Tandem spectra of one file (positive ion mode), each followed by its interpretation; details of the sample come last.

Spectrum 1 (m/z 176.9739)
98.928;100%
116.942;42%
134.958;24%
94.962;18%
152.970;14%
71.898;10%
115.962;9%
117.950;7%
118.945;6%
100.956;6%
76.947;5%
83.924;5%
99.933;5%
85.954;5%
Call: Reads as inorganic or metal-containing ion. It comes off at 133 s.

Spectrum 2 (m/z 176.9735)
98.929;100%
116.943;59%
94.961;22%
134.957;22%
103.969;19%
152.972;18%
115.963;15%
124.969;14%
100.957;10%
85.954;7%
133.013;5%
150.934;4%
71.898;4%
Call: Reads as inorganic or metal-containing ion. It comes off at 138 s.

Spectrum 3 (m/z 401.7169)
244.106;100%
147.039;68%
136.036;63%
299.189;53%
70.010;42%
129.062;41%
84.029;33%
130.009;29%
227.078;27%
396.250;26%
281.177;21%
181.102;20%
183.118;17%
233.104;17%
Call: Formula: undetermined. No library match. It comes off at 148 s.

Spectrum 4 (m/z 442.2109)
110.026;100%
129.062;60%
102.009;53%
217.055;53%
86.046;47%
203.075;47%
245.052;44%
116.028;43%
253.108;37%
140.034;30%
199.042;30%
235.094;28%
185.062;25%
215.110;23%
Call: Formula: undetermined. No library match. It comes off at 163 s.

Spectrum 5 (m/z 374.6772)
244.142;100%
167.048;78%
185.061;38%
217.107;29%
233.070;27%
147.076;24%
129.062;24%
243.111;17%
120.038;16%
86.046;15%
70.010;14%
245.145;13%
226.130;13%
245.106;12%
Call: Formula: undetermined. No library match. It comes off at 169 s.

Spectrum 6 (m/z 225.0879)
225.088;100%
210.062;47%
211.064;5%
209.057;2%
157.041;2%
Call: Formula candidates: C10H13N2O4+ (55% of fragment height). Top candidate: [M+H]+ of C10H12N2O4. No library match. It comes off at 178 s.

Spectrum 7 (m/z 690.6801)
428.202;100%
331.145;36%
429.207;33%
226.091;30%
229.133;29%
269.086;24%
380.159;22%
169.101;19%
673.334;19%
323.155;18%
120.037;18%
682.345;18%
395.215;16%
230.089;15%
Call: Formula: undetermined. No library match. It comes off at 201 s.

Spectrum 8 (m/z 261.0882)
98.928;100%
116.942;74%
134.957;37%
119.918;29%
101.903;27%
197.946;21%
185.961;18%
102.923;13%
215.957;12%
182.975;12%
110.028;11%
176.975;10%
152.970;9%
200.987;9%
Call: Reads as inorganic or metal-containing ion. It comes off at 225 s.

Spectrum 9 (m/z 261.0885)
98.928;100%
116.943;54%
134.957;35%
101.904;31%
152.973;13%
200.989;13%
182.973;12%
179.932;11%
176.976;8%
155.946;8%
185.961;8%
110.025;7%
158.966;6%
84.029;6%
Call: Reads as inorganic or metal-containing ion. It comes off at 229 s.

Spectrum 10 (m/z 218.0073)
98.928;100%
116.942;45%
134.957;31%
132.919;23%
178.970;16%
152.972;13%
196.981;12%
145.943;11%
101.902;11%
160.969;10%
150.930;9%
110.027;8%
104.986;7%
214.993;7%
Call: Reads as inorganic or metal-containing ion. It comes off at 230 s.

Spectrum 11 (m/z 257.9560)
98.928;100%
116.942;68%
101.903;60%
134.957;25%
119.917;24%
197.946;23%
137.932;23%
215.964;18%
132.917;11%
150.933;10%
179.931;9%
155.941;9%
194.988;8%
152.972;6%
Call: Reads as inorganic or metal-containing ion. It comes off at 231 s.

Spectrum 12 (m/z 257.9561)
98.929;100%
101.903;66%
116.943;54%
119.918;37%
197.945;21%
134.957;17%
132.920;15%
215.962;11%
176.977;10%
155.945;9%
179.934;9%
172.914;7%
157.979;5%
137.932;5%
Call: Reads as inorganic or metal-containing ion. It comes off at 233 s.

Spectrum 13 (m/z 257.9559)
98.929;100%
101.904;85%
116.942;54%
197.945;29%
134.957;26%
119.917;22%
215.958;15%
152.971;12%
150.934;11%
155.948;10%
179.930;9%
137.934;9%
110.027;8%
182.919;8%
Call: Reads as inorganic or metal-containing ion. It comes off at 238 s.

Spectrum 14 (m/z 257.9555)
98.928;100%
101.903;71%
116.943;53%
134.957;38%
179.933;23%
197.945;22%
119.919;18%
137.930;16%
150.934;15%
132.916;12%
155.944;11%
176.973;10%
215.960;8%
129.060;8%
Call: Reads as inorganic or metal-containing ion. It comes off at 241 s.

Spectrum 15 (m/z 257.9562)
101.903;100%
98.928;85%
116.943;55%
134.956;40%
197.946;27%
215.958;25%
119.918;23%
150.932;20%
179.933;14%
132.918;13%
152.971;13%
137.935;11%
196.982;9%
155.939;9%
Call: Reads as inorganic or metal-containing ion. It comes off at 247 s.

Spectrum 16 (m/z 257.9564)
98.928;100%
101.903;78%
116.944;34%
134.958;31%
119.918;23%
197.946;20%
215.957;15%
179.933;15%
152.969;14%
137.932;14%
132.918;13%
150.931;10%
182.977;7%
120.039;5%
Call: Reads as inorganic or metal-containing ion. It comes off at 249 s.

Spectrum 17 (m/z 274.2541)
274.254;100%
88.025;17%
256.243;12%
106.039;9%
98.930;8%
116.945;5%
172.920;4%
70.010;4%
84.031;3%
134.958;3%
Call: Mass differences fit H2O to 256.243. Formula: undetermined. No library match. It comes off at 260 s.

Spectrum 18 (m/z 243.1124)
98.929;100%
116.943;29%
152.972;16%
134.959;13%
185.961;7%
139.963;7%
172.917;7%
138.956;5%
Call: Reads as inorganic or metal-containing ion. It comes off at 291 s.

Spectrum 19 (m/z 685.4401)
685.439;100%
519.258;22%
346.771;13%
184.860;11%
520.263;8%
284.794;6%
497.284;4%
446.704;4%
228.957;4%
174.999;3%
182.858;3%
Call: Ion formula C42H63NaO4P+; adduct and structure open. Another ion of the same compound would help confirm this. It comes off at 379 s.

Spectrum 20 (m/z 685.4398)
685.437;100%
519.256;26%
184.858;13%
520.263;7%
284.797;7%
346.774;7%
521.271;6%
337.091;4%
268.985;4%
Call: Ion formula C42H63NaO4P+; adduct and structure open. Another ion of the same compound would help confirm this. It comes off at 381 s.

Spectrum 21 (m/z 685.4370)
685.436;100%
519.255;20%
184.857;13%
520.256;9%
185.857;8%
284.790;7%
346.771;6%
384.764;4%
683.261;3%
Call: Best ion formula, uncertain: C42H63NaO4P+. Another ion of the same compound would help confirm this. It comes off at 385 s.

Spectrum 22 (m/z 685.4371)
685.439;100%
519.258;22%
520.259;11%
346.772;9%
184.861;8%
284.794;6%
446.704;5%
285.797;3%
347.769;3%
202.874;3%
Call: Best ion formula, uncertain: C42H63NaO4P+. Another ion of the same compound would help confirm this. It comes off at 386 s.

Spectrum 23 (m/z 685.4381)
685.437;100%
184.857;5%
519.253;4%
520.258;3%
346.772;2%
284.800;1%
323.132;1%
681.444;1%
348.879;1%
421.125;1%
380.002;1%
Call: Best ion formula, uncertain: C42H63NaO4P+. Another ion of the same compound would help confirm this. It comes off at 404 s.

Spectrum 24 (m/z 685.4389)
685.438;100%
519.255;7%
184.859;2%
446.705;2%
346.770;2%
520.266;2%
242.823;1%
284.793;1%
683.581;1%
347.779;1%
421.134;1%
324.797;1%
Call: Best ion formula, uncertain: C42H63NaO4P+. Another ion of the same compound would help confirm this. It comes off at 406 s.

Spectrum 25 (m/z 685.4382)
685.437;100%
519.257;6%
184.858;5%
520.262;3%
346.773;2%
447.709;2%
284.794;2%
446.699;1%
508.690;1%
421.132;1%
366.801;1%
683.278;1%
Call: Best ion formula, uncertain: C42H63NaO4P+. Another ion of the same compound would help confirm this. It comes off at 409 s.

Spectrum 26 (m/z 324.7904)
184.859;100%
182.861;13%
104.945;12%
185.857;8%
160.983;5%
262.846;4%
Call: Reads as inorganic or metal-containing ion. It comes off at 417 s.

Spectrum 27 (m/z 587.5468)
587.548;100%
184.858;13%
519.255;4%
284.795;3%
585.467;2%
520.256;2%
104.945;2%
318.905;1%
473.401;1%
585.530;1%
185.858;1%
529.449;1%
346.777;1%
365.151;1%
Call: Reads as inorganic or metal-containing ion. It comes off at 418 s.

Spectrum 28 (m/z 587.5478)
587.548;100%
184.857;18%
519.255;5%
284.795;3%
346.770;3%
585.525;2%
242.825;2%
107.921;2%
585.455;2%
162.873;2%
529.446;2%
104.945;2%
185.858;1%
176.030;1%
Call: Reads as inorganic or metal-containing ion. It comes off at 420 s.

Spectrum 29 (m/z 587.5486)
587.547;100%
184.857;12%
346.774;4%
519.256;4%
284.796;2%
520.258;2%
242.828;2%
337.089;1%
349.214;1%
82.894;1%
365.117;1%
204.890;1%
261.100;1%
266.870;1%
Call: Reads as inorganic or metal-containing ion. It comes off at 421 s.

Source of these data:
Acquired on: impact HD
Run type: medium control
Medium: diluted BHI
Extract: 50% methanol-water
Time: 48 h
Treatment: coffee extract
Setting: anaerobic
Data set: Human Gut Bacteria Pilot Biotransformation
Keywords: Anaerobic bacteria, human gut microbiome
